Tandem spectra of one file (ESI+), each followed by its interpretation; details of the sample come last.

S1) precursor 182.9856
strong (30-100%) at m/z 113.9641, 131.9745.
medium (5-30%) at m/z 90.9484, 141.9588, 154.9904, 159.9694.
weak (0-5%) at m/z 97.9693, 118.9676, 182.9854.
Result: Likely inorganic or metal-containing ion. Estimated probability 0.80. tR 8.9 min.

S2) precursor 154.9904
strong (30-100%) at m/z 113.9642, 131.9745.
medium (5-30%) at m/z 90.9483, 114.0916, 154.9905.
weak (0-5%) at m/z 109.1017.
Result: Likely iron adduct ion: FeC4H7N2O+. Estimated probability 0.92. tR 8.9 min.

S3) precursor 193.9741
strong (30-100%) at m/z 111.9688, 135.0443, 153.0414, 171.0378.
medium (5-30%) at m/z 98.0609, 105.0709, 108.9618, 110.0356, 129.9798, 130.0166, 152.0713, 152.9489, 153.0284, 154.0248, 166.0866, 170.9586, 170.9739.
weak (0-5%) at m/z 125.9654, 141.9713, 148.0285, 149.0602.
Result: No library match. No formula scored well. tR 8.9 min.

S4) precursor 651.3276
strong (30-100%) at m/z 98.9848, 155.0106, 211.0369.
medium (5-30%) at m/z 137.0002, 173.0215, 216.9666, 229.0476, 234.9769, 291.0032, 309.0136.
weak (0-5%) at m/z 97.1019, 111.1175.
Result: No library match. Candidate ion formulas, none certain: C32H53NaO10P+, score 0.10; C27H57O13P2+, score 0.10. tR 8.9 min.

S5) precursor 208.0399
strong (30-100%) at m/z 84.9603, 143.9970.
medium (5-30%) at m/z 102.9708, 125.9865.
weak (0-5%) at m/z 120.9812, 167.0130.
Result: Likely calcium adduct ion: CaC7H10N3O2+. Estimated probability 0.80. tR 9.0 min.

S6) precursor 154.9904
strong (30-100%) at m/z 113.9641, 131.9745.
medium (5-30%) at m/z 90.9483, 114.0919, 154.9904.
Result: Likely iron adduct ion: FeC4H7N2O+. Estimated probability 0.92. tR 9.0 min.

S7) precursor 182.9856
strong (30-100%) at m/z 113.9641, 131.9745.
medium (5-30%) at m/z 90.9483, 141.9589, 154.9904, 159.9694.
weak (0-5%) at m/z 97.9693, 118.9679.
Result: Likely inorganic or metal-containing ion. Estimated probability 0.80. tR 9.0 min.

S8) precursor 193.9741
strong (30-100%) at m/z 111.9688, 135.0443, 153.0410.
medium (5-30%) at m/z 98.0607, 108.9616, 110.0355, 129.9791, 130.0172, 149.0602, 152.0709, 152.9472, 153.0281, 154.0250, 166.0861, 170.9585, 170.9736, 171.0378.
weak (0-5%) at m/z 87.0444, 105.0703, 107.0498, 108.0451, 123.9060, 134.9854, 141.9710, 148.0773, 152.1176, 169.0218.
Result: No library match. No formula scored well. tR 9.0 min.

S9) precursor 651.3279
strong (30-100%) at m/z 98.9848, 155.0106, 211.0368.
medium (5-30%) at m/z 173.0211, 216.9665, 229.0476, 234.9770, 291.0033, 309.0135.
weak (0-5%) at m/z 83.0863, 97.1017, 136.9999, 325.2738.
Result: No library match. Candidate ion formulas, none certain: C32H53NaO10P+, score 0.09; C27H57O13P2+, score 0.09. tR 9.0 min.

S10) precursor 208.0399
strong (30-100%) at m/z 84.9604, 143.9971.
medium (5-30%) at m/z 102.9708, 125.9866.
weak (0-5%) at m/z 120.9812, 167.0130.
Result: Likely calcium adduct ion: CaC7H10N3O2+. Estimated probability 0.80. tR 9.1 min.

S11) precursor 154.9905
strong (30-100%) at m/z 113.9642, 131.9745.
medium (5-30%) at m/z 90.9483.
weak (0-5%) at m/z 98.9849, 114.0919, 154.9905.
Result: Likely inorganic or metal-containing ion. Estimated probability 0.80. tR 9.1 min.

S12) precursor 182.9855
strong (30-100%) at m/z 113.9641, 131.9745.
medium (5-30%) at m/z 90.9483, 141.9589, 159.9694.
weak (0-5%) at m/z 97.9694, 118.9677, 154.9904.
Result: Likely inorganic or metal-containing ion. Estimated probability 0.80. tR 9.1 min.

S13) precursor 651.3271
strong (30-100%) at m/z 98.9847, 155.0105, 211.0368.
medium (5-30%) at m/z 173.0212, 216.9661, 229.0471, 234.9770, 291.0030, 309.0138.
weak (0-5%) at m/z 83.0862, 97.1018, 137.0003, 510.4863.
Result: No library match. Candidate ion formulas, none certain: C32H53NaO10P+, score 0.10. tR 9.1 min.

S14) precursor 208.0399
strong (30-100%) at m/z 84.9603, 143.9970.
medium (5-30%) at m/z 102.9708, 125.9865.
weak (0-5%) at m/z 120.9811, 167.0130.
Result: Likely calcium adduct ion: CaC7H10N3O2+. Estimated probability 0.80. tR 9.1 min.

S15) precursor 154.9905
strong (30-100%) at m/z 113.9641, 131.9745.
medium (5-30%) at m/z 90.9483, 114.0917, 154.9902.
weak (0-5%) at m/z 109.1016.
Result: Likely iron adduct ion: FeC4H7N2O+. Estimated probability 0.92. tR 9.2 min.

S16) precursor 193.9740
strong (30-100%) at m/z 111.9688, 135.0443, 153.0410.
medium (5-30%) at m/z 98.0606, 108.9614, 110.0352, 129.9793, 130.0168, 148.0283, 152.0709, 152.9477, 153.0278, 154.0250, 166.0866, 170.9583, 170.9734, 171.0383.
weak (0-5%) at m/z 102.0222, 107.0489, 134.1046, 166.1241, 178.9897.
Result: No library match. No formula scored well. tR 9.2 min.

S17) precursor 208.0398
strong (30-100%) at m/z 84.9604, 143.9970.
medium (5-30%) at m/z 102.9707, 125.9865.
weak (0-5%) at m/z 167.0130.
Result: Likely calcium adduct ion: CaC7H10N3O2+. Estimated probability 0.80. tR 9.2 min.

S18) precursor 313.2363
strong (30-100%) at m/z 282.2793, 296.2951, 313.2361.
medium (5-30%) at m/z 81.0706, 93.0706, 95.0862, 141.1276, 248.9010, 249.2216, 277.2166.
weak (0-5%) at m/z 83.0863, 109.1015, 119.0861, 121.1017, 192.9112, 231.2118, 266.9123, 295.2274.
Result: Best ion formula, uncertain: C16H34NaO4+. This ion alone may not settle the call. Much of the strong signal is not assigned to this ion. tR 9.2 min.

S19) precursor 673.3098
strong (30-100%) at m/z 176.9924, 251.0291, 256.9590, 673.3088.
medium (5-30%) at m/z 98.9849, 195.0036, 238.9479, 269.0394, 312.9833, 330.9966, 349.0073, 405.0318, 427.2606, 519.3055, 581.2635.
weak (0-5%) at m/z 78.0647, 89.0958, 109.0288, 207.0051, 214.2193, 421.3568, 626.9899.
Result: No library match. No formula scored well. By mass alone: 109.0288 C6H5O2+, 89.0958 C5H13O+. tR 9.3 min.

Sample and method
Organism or sample type: Mus musculus
Acquired on: Q Exactive
Preparation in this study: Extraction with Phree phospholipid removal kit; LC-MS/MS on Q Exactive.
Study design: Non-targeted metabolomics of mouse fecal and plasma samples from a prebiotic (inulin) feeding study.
Extract: Phree phospholipid removal kit
Material: plasma
Treatment: inulin prebiotic
Dataset: Plasma and Fecal Samples
